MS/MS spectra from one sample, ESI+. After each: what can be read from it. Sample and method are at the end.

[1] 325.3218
69.070	10% C5H9+
72.080	75% C4H10N+
86.095	13%
89.107	23% C4H13N2+
90.036	11%
98.984	26%
167.061	24%
219.211	12%
308.295	100% C20H38NO+ (NH3 lost)
325.321	29% precursor
Assignment: Tentatively the lipid FA 16:1 amide of putrescine (C20H40N2O, [M+H]+). RT 870 s.

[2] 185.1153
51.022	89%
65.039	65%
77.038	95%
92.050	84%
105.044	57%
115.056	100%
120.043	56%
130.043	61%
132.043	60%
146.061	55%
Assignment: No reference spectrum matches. No formula scored well. RT 899 s.

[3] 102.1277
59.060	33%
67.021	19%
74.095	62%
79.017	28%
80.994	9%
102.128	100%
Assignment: Ion formula C6H16N+; adduct and structure open. RT 910 s.

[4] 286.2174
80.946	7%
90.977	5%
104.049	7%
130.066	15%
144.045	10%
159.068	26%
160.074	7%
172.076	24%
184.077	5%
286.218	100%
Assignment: Ion C19H28NO+, likely [M+H]+ of C19H27NO; structure open. RT 952 s.

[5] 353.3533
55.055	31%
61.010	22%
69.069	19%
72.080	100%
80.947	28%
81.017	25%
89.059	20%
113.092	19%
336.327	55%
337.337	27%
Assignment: Ion formula C22H45N2O+; adduct and structure open. RT 949 s.

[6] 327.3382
65.037	11%
70.065	10% C4H8N+
71.085	10% C5H11+
72.080	100% C4H10N+
77.005	11%
83.087	13%
85.100	11%
89.108	13% C4H13N2+
98.984	31%
310.312	46% C20H40NO+ (NH3 lost)
Assignment: Ion formula probably C20H43N2O+. This scan alone may not settle the call. RT 930 s.
Possible structures for C20H42N2O [M+H]+ (probability): palmitoylputrescine, CCCCCCCCCCCCCCCC(=O)NCCCCN: 0.09; other: 0.91

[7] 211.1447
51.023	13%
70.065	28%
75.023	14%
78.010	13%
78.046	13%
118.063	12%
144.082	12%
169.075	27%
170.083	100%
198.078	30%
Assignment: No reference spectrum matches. No formula scored well. Fragments with one fitting formula: 70.065 C4H8N+, 51.023 C4H3+. Often a marker: 70.065 (proline immonium); isomers are possible. RT 836 s.

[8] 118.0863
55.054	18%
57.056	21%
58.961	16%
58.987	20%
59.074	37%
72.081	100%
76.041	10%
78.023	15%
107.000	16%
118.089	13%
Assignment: Ion formula C5H12NO2+; adduct and structure open. RT 860 s.

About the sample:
Source: Pseudomonas aeruginosa
Instrument: timsTOF Pro
Sample: method: reversed-phase C18 LC-MS, ESI positive, timsTOF Pro; extract: methanol; material: bacterial cell pellet; time: grown to OD600 about 2; strain: isolate ESP027; medium: LB medium
Dataset: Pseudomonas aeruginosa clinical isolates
Keywords: Pseudomonas aeruginosa
